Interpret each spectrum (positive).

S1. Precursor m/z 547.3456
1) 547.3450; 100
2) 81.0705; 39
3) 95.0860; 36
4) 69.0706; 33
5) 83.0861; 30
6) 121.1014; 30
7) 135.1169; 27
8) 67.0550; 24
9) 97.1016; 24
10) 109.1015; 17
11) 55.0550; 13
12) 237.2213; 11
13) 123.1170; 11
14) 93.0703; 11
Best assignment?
Low-mass fragments fit 135.1169 C10H15+, 123.1170 C9H15+, 121.1014 C9H13+, 109.1015 C8H13+, 97.1016 C7H13+, 95.0860 C7H11+, 93.0703 C7H9+, 83.0861 C6H11+, 81.0705 C6H9+, 69.0706 C5H9+, 67.0550 C5H7+. Formula: undetermined. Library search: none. RT = 61.0 min

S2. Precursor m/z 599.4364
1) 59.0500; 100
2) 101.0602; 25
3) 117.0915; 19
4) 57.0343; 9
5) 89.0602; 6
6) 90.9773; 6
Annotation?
Tentatively CC(O)COC(C)COC(C)COC(C)COC(C)COCC(C)OCC(C)OCC(C)OCC(C)OCC(C)O or a related isomer (C30H62O11, [M+H]+). Class: Organooxygen compounds. RT = 61.1 min.
Peaks: 57.0343 = C3H5O+ | 59.0500 = C3H7O+ | 89.0602 = C4H9O2+ | 101.0602 = C5H9O2+ | 117.0915 = C6H13O2+
Possible structures for C30H62O11 [M+H]+ (probability): PPG (10), CC(O)COC(C)COC(C)COC(C)COC(C)COC(C)COC(C)COC(C)COC(C)COC(C)CO 0.30 | CC(O)COC(C)COC(C)COC(C)COC(C)COCC(C)OCC(C)OCC(C)OCC(C)OCC(C)O 0.13 | not listed 0.57

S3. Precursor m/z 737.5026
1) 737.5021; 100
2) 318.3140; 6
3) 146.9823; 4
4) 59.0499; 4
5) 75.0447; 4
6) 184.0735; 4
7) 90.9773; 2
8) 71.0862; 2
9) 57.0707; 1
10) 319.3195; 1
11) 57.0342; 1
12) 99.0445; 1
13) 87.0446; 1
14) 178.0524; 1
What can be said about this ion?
Low-mass fragments fit 99.0445 C5H7O2+, 87.0446 C4H7O2+, 75.0447 C3H7O2+, 71.0862 C5H11+. Formula: undetermined. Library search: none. RT = 61.2 min

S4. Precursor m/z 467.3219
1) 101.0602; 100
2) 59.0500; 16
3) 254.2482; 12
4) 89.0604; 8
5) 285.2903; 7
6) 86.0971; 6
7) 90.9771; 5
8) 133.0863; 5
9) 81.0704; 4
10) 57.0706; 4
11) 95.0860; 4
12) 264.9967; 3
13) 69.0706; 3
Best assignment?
C23H47O9+; most likely C23H46O9 as [M+H]+. No structure assigned. RT = 61.2 min.
Peaks: 59.0500 = C3H7O+ | 81.0704 = C6H9+ | 89.0604 = C4H9O2+ | 101.0602 = C5H9O2+ | 133.0863 = C6H13O3+
Possible structures for C23H46O9 [M+H]+ (probability): CC(=O)OC(C)COC(C)COC(C)COC(C)COC(C)COC(C)COC(C)CO (in silico) 0.07 | CC(=O)OCC(C)OCC(C)OCC(C)OCC(C)OCC(C)OCC(C)OCC(C)O (in silico) 0.03 | not listed 0.90

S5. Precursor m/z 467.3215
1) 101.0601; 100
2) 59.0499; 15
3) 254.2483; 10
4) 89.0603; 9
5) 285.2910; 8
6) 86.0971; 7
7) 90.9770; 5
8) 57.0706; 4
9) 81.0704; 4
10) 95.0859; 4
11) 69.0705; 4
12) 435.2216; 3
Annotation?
C23H47O9+; most likely C23H46O9 as [M+H]+. No structure assigned. RT = 61.1 min.
Peaks: 57.0706 = C4H9+ | 59.0499 = C3H7O+ | 81.0704 = C6H9+ | 89.0603 = C4H9O2+ | 101.0601 = C5H9O2+
Possible structures for C23H46O9 [M+H]+ (probability): CC(=O)OC(C)COC(C)COC(C)COC(C)COC(C)COC(C)COC(C)CO (in silico) 0.07 | CC(=O)OCC(C)OCC(C)OCC(C)OCC(C)OCC(C)OCC(C)OCC(C)O (in silico) 0.03 | not listed 0.90

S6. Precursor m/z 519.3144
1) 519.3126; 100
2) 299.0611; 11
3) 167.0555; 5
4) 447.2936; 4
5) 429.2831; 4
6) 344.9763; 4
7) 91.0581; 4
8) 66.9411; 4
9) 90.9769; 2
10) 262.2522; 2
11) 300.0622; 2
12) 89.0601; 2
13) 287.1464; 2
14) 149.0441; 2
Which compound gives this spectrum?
Reads as siloxane background ion. RT = 61.0 min

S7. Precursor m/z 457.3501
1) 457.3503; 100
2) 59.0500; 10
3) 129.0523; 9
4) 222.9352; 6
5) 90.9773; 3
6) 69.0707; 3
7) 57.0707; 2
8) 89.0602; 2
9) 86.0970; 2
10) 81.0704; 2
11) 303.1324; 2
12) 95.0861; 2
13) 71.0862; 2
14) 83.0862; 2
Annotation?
Low-mass fragments fit 95.0861 C7H11+, 89.0602 C4H9O2+, 86.0970 C5H12N+, 83.0862 C6H11+, 81.0704 C6H9+, 71.0862 C5H11+. Commonly read as 89.0602 (polyethylene glycol unit), 86.0970 (leucine or isoleucine immonium), though other structures fit. Formula: undetermined. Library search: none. RT = 61.1 min

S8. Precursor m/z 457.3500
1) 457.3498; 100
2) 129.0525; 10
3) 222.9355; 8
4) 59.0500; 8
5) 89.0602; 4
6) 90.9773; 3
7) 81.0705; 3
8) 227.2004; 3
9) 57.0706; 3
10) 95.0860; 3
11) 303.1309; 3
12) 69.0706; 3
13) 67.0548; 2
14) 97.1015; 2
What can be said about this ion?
Low-mass fragments fit 97.1015 C7H13+, 95.0860 C7H11+, 89.0602 C4H9O2+, 81.0705 C6H9+, 69.0706 C5H9+, 67.0548 C5H7+, 57.0706 C4H9+. Commonly read as 89.0602 (polyethylene glycol unit), though other structures fit. Formula: undetermined. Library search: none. RT = 61.2 min

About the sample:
Organism: Bathymodiolus gladius
Mass spectrometer: Q Exactive
Preparation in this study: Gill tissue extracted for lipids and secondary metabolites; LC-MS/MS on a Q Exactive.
Sample metadata: material: gill tissue
Title: Bathymodiolus comp
Repository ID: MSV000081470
